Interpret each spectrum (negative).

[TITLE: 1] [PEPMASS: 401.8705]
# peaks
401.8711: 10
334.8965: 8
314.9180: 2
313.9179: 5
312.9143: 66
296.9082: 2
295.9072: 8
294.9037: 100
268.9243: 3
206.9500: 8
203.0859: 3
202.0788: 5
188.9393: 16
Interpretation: Likely inorganic or metal-containing ion. Confidence 0.80. Retention 7.8 min. Collision energy 30.

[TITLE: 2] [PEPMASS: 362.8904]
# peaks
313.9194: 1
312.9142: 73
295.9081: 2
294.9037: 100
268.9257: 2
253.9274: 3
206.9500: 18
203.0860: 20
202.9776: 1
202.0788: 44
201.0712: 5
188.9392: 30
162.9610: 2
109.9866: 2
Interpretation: Likely inorganic or metal-containing ion. Confidence 0.80. Retention 7.8 min. Collision energy 30.

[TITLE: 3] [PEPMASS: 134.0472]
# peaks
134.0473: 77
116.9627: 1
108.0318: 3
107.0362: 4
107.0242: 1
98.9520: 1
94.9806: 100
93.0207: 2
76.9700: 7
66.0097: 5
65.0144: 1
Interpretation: Likely formula C5H5N5 ([M-H]-, ion C5H4N5-). Some main peaks are unassigned, so the spectrum may be mixed. Retention 7.9 min. Collision energy 30.

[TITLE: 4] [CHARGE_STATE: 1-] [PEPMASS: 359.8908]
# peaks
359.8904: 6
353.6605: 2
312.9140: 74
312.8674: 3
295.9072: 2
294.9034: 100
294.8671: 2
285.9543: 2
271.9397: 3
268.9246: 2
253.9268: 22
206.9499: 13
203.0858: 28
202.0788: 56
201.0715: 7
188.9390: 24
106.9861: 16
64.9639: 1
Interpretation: Likely inorganic or metal-containing ion. Confidence 0.80. Retention 7.9 min. Collision energy 30.

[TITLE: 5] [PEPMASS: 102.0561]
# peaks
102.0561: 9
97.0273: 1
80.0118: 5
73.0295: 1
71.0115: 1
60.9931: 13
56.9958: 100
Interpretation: Likely formula C4H9NO2 ([M-H]-, ion C4H8NO2-). Some main peaks are unassigned, so the spectrum may be mixed. Retention 7.9 min. Collision energy 30.

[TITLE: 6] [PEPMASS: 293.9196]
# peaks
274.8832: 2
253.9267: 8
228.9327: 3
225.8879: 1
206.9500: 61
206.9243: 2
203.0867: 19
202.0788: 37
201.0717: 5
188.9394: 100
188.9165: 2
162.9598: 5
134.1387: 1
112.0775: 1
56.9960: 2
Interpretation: Likely inorganic or metal-containing ion. Confidence 0.80. Retention 7.9 min. Collision energy 30.

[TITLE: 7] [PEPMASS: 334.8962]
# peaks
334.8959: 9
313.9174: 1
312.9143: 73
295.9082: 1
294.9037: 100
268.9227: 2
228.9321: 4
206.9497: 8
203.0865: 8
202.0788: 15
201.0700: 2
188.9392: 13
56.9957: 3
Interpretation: Likely inorganic or metal-containing ion. Confidence 0.80. Retention 7.9 min. Collision energy 30.

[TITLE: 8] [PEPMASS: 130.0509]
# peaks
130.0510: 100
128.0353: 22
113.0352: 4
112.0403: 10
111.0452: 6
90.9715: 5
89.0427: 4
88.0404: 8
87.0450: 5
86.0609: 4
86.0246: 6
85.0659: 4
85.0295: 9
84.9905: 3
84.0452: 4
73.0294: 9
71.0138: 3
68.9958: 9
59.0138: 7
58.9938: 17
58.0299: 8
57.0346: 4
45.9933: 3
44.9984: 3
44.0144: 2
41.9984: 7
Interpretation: The ion is C5H8NO3-. Confidence 1.00. Retention 8.0 min. Collision energy 30.
Peak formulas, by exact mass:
- 130.0510 C5H8NO3- precursor
- 112.0403 C5H6NO2-
- 88.0404 C3H6NO2-
- 87.0450 C4H7O2-
- 86.0609 C4H8NO-
- 86.0246 C3H4NO2-
- 85.0295 C4H5O2-
- 84.0452 C4H6NO-
- 73.0294 C3H5O2-
- 71.0138 C3H3O2-
- 59.0138 C2H3O2-
- 58.0299 C2H4NO-
- 57.0346 C3H5O-
- 44.9984 CHO2-
- 44.0144 CH2NO-
- 41.9984 CNO-

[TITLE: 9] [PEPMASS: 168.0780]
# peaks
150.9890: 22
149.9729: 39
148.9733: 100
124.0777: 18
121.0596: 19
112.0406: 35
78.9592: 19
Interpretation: Best ion formula, uncertain: C7H10N3O2-. The call may need more than this one scan. Retention 8.0 min. Collision energy 30.

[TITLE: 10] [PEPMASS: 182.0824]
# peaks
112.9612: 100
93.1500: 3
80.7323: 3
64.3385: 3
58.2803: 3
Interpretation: Best ion formula, uncertain: C9H12NO3-. This ion alone may not settle the call. Some main peaks are unassigned, so the spectrum may be mixed. The spectrum may be mixed. Retention 8.0 min. Collision energy 30.

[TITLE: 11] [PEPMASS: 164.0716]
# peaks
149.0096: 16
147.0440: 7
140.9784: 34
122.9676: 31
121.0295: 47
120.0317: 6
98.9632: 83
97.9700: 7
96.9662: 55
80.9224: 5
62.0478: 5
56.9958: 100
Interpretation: Best ion formula, uncertain: C9H10NO2-. The spectrum may be mixed. Retention 8.0 min. Collision energy 30.

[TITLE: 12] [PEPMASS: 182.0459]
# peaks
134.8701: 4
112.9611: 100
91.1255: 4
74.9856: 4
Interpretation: Best ion formula, uncertain: C8H8NO4-. Some main peaks are unassigned, so the spectrum may be mixed. Retention 8.0 min. Collision energy 30.

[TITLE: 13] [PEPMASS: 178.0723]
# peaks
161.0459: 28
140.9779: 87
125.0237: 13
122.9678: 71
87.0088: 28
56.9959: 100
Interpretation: Likely formula C6H13NO5 ([M-H]-, ion C6H12NO5-). Some main peaks are unassigned, so the spectrum may be mixed. Retention 8.0 min. Collision energy 30.

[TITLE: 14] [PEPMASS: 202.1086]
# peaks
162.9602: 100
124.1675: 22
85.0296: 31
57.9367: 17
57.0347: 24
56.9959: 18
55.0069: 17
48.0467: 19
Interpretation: Best ion formula, uncertain: C9H16NO4-. Retention 8.0 min. Collision energy 30.

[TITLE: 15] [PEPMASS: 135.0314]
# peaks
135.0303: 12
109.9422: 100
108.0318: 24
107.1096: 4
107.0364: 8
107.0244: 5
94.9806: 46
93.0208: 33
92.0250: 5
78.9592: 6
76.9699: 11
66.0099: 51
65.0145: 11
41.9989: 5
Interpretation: Best ion formula, uncertain: C5H3N4O-. Retention 8.0 min. Collision energy 30.

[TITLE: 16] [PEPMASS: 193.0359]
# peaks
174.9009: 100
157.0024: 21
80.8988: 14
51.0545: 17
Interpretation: Likely inorganic or metal-containing ion. Confidence 0.65. Retention 8.0 min. Collision energy 30.

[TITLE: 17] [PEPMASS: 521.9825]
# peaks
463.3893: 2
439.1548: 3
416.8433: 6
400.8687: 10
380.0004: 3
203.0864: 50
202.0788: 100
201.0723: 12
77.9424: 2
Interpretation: The ion is C10H15N5O14P3-. Retention 8.0 min. Collision energy 30.

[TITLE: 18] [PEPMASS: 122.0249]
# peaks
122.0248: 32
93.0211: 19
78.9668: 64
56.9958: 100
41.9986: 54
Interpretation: The ion is C6H4NO2-. Retention 8.0 min. Collision energy 30.

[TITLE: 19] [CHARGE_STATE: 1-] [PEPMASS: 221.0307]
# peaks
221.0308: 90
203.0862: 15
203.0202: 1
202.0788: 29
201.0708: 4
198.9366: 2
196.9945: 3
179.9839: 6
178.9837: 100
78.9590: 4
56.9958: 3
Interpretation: Precursor loses C3H6 to 178.9837. Formula candidates: C7H9O8- 0.65. The first would be C7H10O8 as [M-H]-. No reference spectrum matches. Retention 8.0 min. Collision energy 30.

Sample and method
MS platform: Thermo Orbitrap Exploris 120
Run type: pooled QC
Sample: material: Tumor cells; chromatography: HILIC; ACQUITY UPLC BEH Amide (150 x 2.1 mm, 1.7 μm)
Title: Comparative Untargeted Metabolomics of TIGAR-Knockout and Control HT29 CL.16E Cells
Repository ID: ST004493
